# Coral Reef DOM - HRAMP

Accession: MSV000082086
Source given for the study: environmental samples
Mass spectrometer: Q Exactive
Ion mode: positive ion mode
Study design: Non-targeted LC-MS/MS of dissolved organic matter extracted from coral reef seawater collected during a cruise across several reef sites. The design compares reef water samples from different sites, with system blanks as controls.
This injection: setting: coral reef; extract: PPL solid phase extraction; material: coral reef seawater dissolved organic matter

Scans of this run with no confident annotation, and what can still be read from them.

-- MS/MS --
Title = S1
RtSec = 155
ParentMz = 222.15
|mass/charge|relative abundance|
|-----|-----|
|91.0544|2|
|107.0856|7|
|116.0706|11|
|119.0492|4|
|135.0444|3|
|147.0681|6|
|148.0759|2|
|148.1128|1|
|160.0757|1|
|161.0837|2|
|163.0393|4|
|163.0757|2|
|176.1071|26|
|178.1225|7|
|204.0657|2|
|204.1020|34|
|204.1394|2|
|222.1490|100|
By mass alone: 116.0706 C5H10NO2+, 107.0856 C8H11+. No formula scored well. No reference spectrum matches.

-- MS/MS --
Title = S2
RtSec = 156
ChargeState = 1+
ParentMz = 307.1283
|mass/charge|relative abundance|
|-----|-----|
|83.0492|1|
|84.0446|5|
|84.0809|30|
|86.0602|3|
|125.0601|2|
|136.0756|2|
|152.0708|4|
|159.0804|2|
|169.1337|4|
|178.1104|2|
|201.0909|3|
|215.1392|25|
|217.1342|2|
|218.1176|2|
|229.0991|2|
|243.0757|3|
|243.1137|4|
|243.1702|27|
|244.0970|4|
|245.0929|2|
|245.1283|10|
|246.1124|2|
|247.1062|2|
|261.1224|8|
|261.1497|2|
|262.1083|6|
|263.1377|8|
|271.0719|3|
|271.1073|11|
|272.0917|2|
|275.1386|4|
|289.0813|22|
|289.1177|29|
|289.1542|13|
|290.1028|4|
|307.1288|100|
By mass alone: 125.0601 C7H9O2+, 86.0602 C4H8NO+, 84.0809 C5H10N+, 84.0446 C4H6NO+. Commonly read as 84.0809 (lysine or pipecolate immonium), 84.0446 (glutamate or glutamine fragment), though other structures fit. No formula scored well. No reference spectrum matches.

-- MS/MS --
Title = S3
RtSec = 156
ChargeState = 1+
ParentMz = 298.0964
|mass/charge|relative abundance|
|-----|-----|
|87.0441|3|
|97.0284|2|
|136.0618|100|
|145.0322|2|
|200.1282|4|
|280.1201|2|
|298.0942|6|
No formula scored well. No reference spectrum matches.

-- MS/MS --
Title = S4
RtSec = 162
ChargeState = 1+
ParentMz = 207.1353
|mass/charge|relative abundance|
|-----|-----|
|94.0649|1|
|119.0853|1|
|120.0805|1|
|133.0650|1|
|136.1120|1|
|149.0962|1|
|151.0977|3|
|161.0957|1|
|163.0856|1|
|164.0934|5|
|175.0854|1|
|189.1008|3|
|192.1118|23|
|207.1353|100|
No formula scored well. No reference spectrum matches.

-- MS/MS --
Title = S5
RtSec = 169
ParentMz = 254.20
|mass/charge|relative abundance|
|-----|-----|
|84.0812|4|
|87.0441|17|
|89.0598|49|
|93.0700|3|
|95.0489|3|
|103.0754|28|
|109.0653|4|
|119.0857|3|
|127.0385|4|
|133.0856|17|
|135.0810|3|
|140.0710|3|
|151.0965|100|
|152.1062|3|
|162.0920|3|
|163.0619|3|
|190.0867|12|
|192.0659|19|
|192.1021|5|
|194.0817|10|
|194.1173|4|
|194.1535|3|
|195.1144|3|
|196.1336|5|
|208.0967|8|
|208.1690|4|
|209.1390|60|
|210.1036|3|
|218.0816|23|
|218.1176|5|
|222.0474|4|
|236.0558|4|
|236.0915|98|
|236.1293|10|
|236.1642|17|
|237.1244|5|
No formula scored well. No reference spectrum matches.

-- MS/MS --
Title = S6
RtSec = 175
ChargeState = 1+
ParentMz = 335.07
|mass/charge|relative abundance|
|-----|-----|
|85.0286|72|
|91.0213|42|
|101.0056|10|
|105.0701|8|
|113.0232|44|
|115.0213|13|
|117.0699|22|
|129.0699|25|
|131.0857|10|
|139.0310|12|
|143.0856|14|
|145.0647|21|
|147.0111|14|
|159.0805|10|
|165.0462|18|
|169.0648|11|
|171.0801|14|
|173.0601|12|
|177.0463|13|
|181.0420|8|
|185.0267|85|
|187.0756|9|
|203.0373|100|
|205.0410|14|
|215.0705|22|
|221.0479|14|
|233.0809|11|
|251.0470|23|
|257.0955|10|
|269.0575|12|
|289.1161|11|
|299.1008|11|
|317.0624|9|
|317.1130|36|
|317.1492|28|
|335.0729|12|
Reads as calcium adduct ion (CaC11H21NO6S+). (p = 0.54)

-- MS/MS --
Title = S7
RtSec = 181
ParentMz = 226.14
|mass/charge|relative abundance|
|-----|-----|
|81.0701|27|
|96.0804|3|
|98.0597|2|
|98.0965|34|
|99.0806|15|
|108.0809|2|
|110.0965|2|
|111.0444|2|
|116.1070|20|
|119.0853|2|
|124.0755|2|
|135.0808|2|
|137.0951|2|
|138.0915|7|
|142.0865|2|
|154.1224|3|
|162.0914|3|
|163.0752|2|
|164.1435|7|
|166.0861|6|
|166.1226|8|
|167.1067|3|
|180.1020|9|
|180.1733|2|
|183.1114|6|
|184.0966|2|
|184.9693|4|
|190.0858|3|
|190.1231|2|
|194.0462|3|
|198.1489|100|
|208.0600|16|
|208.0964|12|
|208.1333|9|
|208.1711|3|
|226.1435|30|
By mass alone: 99.0806 C6H11O+, 98.0965 C6H12N+. No formula scored well. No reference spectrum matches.

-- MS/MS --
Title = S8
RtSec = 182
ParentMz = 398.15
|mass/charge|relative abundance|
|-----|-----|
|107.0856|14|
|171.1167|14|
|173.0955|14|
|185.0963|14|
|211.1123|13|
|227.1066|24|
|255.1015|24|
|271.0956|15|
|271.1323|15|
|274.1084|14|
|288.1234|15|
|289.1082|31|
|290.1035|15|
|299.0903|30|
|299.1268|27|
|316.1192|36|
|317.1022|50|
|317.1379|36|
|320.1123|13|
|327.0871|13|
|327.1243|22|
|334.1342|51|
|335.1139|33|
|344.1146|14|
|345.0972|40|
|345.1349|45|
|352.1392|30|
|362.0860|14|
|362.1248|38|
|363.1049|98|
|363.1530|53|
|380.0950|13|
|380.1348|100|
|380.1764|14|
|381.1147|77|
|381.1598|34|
Reads as metal adduct ion. (p = 0.64)

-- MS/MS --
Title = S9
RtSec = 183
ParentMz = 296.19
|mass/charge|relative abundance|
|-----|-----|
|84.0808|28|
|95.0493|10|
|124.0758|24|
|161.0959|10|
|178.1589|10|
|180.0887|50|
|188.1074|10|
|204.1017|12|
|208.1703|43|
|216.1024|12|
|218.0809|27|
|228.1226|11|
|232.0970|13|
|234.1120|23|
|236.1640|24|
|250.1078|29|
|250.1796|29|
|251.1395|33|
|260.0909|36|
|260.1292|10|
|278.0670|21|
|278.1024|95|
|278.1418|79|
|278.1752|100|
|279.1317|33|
By mass alone: 95.0493 C6H7O+, 84.0808 C5H10N+. Commonly read as 84.0808 (lysine or pipecolate immonium), though other structures fit. No formula scored well. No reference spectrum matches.

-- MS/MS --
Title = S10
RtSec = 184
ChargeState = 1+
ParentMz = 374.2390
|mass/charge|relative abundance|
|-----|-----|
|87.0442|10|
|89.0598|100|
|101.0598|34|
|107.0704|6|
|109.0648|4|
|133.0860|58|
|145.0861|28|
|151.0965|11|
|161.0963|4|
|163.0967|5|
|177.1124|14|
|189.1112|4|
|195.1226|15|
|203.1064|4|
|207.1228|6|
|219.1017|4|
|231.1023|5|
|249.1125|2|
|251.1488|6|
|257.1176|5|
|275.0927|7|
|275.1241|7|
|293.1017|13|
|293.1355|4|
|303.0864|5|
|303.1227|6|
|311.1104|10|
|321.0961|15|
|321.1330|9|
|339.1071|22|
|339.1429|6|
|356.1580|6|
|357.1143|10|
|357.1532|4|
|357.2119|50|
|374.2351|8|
By mass alone: 107.0704 C4H11O3+, 89.0598 C4H9O2+, 87.0442 C4H7O2+. Commonly read as 89.0598 (polyethylene glycol unit), though other structures fit. No formula scored well. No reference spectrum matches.

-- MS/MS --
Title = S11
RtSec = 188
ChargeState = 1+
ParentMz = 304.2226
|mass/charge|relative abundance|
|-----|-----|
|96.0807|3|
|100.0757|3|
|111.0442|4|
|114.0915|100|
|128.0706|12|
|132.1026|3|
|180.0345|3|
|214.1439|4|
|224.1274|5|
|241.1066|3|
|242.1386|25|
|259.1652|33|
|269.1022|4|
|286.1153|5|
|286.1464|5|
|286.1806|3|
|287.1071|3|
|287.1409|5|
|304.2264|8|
No formula scored well. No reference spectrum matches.

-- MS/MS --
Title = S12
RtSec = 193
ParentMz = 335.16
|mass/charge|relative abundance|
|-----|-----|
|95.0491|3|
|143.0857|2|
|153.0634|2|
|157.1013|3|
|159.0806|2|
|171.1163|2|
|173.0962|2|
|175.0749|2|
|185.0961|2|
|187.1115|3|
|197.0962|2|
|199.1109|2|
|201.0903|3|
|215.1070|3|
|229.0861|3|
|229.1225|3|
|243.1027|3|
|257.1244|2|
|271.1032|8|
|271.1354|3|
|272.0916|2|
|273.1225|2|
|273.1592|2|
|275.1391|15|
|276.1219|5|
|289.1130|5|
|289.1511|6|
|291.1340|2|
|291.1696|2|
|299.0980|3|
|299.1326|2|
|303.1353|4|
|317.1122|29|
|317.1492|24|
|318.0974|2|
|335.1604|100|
By mass alone: 171.1163 C13H15+, 157.1013 C12H13+, 143.0857 C11H11+. No formula scored well. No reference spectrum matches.

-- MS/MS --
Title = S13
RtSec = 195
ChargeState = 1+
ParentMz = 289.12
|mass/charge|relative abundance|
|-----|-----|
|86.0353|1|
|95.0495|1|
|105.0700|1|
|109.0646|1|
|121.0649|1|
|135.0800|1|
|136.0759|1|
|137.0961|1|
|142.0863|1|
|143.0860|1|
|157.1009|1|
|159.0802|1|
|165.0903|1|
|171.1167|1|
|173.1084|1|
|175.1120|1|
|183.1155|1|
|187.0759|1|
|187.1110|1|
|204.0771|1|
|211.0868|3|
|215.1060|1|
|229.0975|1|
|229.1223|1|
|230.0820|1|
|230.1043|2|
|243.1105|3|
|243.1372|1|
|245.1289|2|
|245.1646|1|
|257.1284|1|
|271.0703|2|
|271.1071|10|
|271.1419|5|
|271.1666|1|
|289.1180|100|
By mass alone: 171.1167 C13H15+, 157.1009 C12H13+, 143.0860 C11H11+, 105.0700 C8H9+, 95.0495 C6H7O+. No formula scored well. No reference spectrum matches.

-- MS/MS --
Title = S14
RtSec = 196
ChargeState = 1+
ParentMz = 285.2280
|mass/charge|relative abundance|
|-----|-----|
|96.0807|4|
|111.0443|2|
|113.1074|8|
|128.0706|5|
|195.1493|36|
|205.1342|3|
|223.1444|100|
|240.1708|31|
By mass alone: 113.1074 C6H13N2+. No formula scored well. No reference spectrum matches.

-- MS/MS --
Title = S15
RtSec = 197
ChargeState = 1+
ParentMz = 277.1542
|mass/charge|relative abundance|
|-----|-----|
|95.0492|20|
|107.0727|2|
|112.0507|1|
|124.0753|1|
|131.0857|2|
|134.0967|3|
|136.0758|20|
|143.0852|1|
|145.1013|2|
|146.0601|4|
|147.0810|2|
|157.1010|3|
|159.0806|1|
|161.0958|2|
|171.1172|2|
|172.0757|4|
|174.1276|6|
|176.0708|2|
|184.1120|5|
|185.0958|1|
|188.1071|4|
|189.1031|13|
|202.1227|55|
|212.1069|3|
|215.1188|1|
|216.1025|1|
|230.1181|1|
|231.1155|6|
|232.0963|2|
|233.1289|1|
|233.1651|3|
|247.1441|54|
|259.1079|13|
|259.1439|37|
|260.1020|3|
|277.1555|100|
Reads as calcium adduct ion (CaC9H25N4O3+). (p = 0.55)

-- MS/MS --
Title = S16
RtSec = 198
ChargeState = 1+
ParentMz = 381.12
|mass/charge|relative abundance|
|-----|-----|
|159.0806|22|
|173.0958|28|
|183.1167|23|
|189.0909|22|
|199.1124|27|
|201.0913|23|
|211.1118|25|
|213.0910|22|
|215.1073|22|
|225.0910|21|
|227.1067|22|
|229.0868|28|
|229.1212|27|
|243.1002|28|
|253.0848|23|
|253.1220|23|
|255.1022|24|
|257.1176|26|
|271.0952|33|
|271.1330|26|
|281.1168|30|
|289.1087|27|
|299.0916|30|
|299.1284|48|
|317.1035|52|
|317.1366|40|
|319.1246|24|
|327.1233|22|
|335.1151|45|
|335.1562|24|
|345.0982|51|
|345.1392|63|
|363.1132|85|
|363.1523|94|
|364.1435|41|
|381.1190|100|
No formula scored well. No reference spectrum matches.
